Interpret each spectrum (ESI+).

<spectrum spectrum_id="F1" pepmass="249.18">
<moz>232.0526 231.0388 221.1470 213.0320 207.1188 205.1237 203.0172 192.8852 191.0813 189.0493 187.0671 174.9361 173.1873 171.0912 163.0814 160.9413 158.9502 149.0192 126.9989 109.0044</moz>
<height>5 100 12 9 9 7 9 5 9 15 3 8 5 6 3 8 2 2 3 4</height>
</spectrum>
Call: Unassigned. RT 720 s.

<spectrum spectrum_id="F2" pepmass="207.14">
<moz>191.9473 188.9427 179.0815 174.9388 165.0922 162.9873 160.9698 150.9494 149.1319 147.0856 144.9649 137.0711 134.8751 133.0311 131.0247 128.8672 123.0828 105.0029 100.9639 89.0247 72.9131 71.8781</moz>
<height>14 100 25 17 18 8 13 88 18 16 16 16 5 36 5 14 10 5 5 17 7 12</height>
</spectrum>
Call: Unassigned. RT 769 s.

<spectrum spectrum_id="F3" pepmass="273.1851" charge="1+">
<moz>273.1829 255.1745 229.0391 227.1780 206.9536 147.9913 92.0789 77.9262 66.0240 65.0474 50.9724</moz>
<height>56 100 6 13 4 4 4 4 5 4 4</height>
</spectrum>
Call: No confident match or formula. RT 872 s.

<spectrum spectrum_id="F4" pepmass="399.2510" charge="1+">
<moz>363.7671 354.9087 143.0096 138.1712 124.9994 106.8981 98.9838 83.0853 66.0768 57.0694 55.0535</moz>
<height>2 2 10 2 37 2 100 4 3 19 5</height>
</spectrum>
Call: No annotation. RT 910 s.

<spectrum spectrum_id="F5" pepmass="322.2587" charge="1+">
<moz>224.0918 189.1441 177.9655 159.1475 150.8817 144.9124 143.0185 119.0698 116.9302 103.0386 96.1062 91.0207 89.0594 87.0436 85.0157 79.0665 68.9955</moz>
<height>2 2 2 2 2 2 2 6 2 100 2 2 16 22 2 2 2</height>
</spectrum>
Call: Not annotated. RT 933 s.

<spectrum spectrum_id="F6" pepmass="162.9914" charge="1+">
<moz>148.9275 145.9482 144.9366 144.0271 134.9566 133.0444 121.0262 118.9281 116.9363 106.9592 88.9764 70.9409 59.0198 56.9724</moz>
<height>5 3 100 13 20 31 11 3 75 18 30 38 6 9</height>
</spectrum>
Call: Likely inorganic or metal-containing ion. Confidence 0.65. RT 1030 s.

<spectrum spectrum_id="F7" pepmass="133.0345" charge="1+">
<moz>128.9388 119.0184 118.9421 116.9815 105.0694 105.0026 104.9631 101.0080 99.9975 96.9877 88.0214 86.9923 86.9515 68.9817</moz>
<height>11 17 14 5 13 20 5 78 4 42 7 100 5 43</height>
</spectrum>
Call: Likely magnesium adduct ion: MgC3H9O4+. Confidence 0.97. RT 1033 s.

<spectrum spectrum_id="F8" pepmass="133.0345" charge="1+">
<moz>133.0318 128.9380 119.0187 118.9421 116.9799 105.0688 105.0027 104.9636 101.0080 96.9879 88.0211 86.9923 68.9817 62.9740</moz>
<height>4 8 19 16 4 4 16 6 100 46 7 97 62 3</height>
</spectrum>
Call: Likely magnesium adduct ion: MgC3H9O4+. Confidence 0.97. RT 1069 s.

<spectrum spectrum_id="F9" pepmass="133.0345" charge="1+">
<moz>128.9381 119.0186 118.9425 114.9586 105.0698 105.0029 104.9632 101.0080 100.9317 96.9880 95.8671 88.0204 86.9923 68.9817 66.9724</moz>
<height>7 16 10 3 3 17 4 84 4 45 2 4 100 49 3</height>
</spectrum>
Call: Likely magnesium adduct ion: MgC3H9O4+. Confidence 0.97. RT 1108 s.

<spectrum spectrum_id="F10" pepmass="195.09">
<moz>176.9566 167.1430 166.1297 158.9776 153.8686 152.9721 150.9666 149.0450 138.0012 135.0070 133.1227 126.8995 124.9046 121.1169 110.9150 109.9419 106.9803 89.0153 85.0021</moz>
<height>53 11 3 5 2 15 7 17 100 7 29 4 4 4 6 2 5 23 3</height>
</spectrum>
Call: Unassigned. RT 1166 s.

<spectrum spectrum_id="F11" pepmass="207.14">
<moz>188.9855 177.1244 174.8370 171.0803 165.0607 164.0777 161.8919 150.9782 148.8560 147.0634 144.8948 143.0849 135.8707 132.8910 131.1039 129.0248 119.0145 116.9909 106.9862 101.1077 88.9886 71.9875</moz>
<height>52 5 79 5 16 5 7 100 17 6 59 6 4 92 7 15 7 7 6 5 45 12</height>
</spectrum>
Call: No confident match or formula. RT 1326 s.

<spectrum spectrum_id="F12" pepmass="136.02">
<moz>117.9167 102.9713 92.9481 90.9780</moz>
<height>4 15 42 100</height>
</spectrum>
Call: Likely inorganic or metal-containing ion. Confidence 0.65. RT 1348 s.

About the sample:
MS platform: LTQ Orbitrap XL
Preparation in this study: LC-HRMS/MS on LTQ Orbitrap XL, positive electrospray ionization mode.
Study design: Non-target screening of polar organic contaminants in Swiss wastewater effluent using high resolution MS/MS.
Run details: material: wastewater effluent; method: positive mode, LTQ Orbitrap XL
Title: Characterising Swiss Wastewater with HR-MS/MS 2014
Tags: Wastewater effluent
